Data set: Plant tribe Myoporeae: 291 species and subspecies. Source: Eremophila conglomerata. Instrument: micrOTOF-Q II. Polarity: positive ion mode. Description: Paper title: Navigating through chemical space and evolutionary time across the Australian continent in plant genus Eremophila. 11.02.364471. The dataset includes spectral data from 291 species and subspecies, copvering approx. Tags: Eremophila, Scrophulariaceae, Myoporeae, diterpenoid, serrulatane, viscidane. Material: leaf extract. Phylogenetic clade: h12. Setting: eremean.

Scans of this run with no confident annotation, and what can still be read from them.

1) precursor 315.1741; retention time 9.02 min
>60%	157.100 [C12H13+]
25-60%	119.086 [C9H11+], 145.101 [C11H13+], 161.096 [C11H13O+], 169.104, 175.112 [C12H15O+], 187.146, 223.147 [C17H19+ (loss of C6H4O)], 225.164, 239.145 [C17H19O+ (loss of C6H4)]
5-25%	87.045, 95.087 [C7H11+], 105.072, 107.089, 111.079 [C7H11O+], 115.037, 131.082, 133.100 [C10H13+], 135.078, 139.075, 142.076, 143.084 [C11H11+], 159.116 [C12H15+], 171.117 [C13H15+], 185.093, 185.131 [C14H17+], 197.129, 199.113 [C14H15O+], 209.132 [C16H17+], 211.153, 221.129, 227.147, 263.170, 269.191, 281.186, 297.190
-> Best ion formula, uncertain: C23H23O+. This spectrum alone may not be enough to confirm it. Estimated probability 0.53.
Structure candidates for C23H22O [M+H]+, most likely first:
  1,3,5-triphenylpentan-1-one, O=C(CC(CCc1ccccc1)c1ccccc1)c1ccccc1 15%
  other 85%

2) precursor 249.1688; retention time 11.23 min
>60%	81.070 [C6H9+], 93.071 [C7H9+], 107.086 [C8H11+], 121.102 [C9H13+]
25-60%	95.085 [C7H11+], 105.070 [C8H9+], 133.100 [C10H13+], 189.163
5-25%	67.054 [C5H7+], 69.031, 69.070 [C5H9+], 77.037 [C6H5+], 79.053 [C6H7+], 82.072, 83.085 [C6H11+], 85.064 [C5H9O+], 91.055 [C7H7+], 108.095, 109.102 [C8H13+], 119.084 [C9H11+], 122.103, 123.073, 123.117 [C9H15+], 134.103, 135.115, 145.102 [C11H13+], 147.117 [C11H15+], 148.119, 149.132 [C11H17+], 157.098, 159.115, 175.135 [C9H19O3+ (loss of C3H6O2)], 187.152, 189.108, 190.168, 193.123
-> Best ion formula, uncertain: C12H25O5+. This spectrum alone may not be enough to confirm it. Estimated probability 0.59.

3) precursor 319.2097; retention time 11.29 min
>60%	81.070 [C6H9+], 93.071 [C7H9+], 95.085 [C7H11+]
25-60%	105.069 [C8H9+], 107.085 [C8H11+], 109.099 [C8H13+], 111.082 [C7H11O+], 119.086 [C9H11+], 121.101 [C9H13+], 135.116 [C10H15+], 147.118 [C11H15+], 161.133 [C12H17+], 189.163 [C14H21+], 191.179 [C14H23+]
5-25%	67.053 [C5H7+], 69.071 [C5H9+], 79.052 [C6H7+], 91.057, 109.063, 113.026, 121.063 [C8H9O+], 131.089, 133.101 [C10H13+], 139.075 [C8H11O2+], 145.102 [C11H13+], 149.128, 157.099 [C12H13+], 159.113, 161.095 [C11H13O+], 171.114, 173.132 [C13H17+], 187.147 [C14H19+], 191.106, 192.180, 201.168, 301.212
-> Best ion formula, uncertain: C16H31O6+. This spectrum alone may not be enough to confirm it. Estimated probability 0.52.

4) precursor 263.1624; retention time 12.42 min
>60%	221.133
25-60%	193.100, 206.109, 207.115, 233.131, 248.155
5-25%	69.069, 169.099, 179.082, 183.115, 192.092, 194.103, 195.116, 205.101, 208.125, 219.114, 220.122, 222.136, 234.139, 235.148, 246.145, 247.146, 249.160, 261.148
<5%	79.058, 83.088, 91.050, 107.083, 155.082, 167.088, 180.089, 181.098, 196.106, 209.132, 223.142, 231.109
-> Probably not a sample metabolite as such: calcium adduct ion, CaC13H28ONa+. Estimated probability 0.58.

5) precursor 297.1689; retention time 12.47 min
>60%	145.101 [C11H13+], 157.100 [C12H13+], 159.117 [C12H15+], 169.101 [C13H13+], 211.148, 253.195
25-60%	81.070 [C6H9+], 105.069 [C8H9+], 119.085 [C9H11+], 183.116 [C14H15+], 187.144, 197.131 [C15H17+], 221.133, 223.147, 225.127 [C16H17O+ (loss of H8O4)], 239.142, 263.179
5-25%	93.071 [C7H9+], 95.085 [C7H11+], 107.085 [C8H11+], 109.102 [C8H13+], 111.043 [C6H7O2+], 121.100 [C9H13+], 131.085 [C10H11+], 137.061 [C8H9O2+], 155.086 [C12H11+], 171.116 [C13H15+], 173.132 [C13H17+], 185.128, 200.152, 201.163 [C15H21+ (loss of CH4O5)], 207.118 [C16H15+ (loss of H10O5)], 209.133, 243.173, 251.178, 281.188
-> Best ion formula, uncertain: C16H25O5+. Estimated probability 0.59.

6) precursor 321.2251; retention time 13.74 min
>60%	95.084 [C7H11+], 121.099 [C9H13+]
25-60%	81.069 [C6H9+], 83.049 [C5H7O+], 93.068 [C7H9+], 105.069 [C8H9+], 107.084 [C8H11+], 111.079 [C7H11O+], 147.114, 161.133 [C12H17+], 189.165 [C14H21+]
5-25%	67.055 [C5H7+], 77.036, 96.088, 98.067, 109.104, 113.020, 119.086 [C9H11+], 122.113, 123.114, 133.099 [C10H13+], 135.118 [C10H15+], 139.094, 145.101 [C11H13+], 148.120, 160.120, 173.136, 188.157, 190.167, 191.104, 191.177 [C14H23+], 192.186, 201.162 [C15H21+], 202.177, 209.137 [C9H21O5+], 303.219 [C16H31O5+ (loss of H2O)]
-> Best ion formula, uncertain: C16H33O6+. This spectrum alone may not be enough to confirm it. Estimated probability 0.63.

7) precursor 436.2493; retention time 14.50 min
>60%	189.163 [C14H21+]
25-60%	137.060 [C8H9O2+], 211.148 [C16H19+], 253.191, 263.177 [C20H23+], 281.191 [C20H25O+], 299.201 [C20H27O2+]
5-25%	81.069 [C6H9+], 105.070 [C8H9+], 109.101 [C8H13+], 119.083 [C9H11+], 121.102 [C9H13+], 145.103 [C11H13+], 147.114, 155.069 [C8H11O3+], 157.098, 159.114, 161.131 [C12H17+], 163.146 [C12H19+], 169.097, 187.146 [C14H19+], 190.167, 201.159, 223.147 [C17H19+], 225.127 [C16H17O+], 254.194, 264.182, 271.204 [C19H27O+], 282.193, 300.199 [C19H26NO2+]
<5%	95.086 [C7H11+], 133.101 [C10H13+], 135.116 [C10H15+], 183.113, 239.145 [C17H19O+], 243.172 [C17H23O+]
-> Best ion formula, uncertain: C27H34NO4+. Estimated probability 0.51.

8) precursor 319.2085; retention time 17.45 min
>60%	159.115 [C12H15+], 189.164 [C14H21+]
25-60%	81.069 [C6H9+], 93.071 [C7H9+], 95.085 [C7H11+], 105.071 [C8H9+], 119.084 [C9H11+], 121.103 [C9H13+], 147.115 [C11H15+], 161.131 [C12H17+], 209.131, 223.148
5-25%	77.037 [C6H5+], 82.075, 107.085 [C8H11+], 109.103, 111.080 [C7H11O+], 131.085 [C10H11+], 133.104, 135.116 [C10H15+], 139.074 [C8H11O2+], 143.081, 145.102 [C11H13+], 169.103 [C13H13+], 187.148 [C14H19+], 190.169, 195.113, 199.152, 201.167, 210.132, 211.147, 213.169, 225.162, 227.172, 265.192, 301.212
-> Best ion formula, uncertain: C16H31O6+. This spectrum alone may not be enough to confirm it. Estimated probability 0.59.
